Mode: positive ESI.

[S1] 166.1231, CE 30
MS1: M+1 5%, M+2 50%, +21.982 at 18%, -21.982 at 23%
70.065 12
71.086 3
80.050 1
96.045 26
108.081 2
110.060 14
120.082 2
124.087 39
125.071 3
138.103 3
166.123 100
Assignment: Composition C10H16NO+; not identified further. Elutes at 223 s.
Assigned peaks: m/z 70.065 C4H8N+ loss of C6H8O; m/z 71.086 C5H11+ loss of C5H5NO; m/z 96.045 C5H6NO+ loss of C5H10; m/z 108.081 C7H10N+ loss of C3H6O; m/z 110.060 C6H8NO+ loss of C4H8; m/z 120.082 C8H10N+ loss of C2H6O; m/z 166.123 C10H16NO+ precursor

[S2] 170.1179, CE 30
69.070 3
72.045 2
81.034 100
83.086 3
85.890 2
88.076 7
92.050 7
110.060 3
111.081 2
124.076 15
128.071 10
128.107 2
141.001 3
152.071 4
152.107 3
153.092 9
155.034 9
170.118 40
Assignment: Likely formula C9H15NO2 ([M+H]+, ion C9H16NO2+). The spectrum may be mixed. Elutes at 238 s.
Assigned peaks: m/z 81.034 C5H5O+ loss of C4H11NO; m/z 88.076 C4H10NO+ loss of C5H6O; m/z 92.050 C6H6N+ loss of C3H10O2; m/z 124.076 C7H10NO+ loss of C2H6O; m/z 128.071 C6H10NO2+ loss of C3H6; m/z 153.092 C9H13O2+ loss of NH3; m/z 170.118 C9H16NO2+ precursor

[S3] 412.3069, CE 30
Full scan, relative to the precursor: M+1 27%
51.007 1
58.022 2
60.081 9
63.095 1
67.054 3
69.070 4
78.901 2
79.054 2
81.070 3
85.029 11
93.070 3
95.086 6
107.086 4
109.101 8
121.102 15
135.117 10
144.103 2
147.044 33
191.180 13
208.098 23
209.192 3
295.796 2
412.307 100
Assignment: A weak lead: CAR 16:2;O, C23H41NO5, [M+H]+. Elutes at 262 s.
Assigned peaks: m/z 51.007 H3O3+; m/z 60.081 C3H10N+; m/z 67.054 C5H7+; m/z 69.070 C5H9+; m/z 79.054 C6H7+; m/z 81.070 C6H9+; m/z 85.029 C4H5O2+; m/z 93.070 C7H9+; m/z 95.086 C7H11+; m/z 107.086 C8H11+; m/z 109.101 C8H13+; m/z 121.102 C9H13+; m/z 135.117 C10H15+; m/z 144.103 C7H14NO2+; m/z 147.044 C9H7O2+; m/z 191.180 C14H23+; m/z 208.098 C11H14NO3+; m/z 412.307 C23H42NO5+ precursor

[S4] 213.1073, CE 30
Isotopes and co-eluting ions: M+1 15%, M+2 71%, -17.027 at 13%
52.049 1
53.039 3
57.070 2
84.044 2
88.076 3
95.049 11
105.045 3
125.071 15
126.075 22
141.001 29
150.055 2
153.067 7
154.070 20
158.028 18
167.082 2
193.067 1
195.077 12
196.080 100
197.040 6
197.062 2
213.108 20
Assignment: Losses from the precursor: NH3 to 196.080. Fragments with one fitting formula: 125.071 C6H9N2O+, 95.049 C6H7O+. No formula scored well. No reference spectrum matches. Elutes at 265 s.

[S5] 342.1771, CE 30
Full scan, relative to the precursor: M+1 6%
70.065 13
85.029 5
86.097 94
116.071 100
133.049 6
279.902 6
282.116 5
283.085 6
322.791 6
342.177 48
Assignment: Tentative formulas, best first: C13H28NO9+ (score 0.60, explains 68%). Under C13H28NO9+: peaks explained: 133.049 C5H9O4+, 85.029 C4H5O2+. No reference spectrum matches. Elutes at 285 s.

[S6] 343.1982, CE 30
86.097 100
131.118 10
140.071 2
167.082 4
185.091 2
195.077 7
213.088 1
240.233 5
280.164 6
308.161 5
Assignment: Tentative formulas, best first: C15H27N4O5+ (score 0.68, explains 75%). The first would be C15H26N4O5 as [M+H]+. Under C15H27N4O5+: assigned ions: 308.161 C15H22N3O4+, 195.077 C9H11N2O3+, 131.118 C6H15N2O+, 86.097 C5H12N+. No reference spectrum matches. Elutes at 288 s.

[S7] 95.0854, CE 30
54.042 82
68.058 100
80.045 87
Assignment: Composition C7H11+; not identified further. May be an in-source fragment. The spectrum may be mixed. Elutes at 289 s.

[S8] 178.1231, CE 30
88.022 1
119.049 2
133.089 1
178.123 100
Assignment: Likely formula C11H15NO ([M+H]+, ion C11H16NO+). Elutes at 291 s.
Assigned peaks: m/z 119.049 C8H7O+ loss of C3H9N; m/z 178.123 C11H16NO+ precursor

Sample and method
Source: Homo sapiens
Acquired on: Thermo Q Exactive Plus Orbitrap
Sample metadata: method: HILIC, positive mode; time: time point 14; material: jejunum lumen supernatant; factor: Time point 14
Project: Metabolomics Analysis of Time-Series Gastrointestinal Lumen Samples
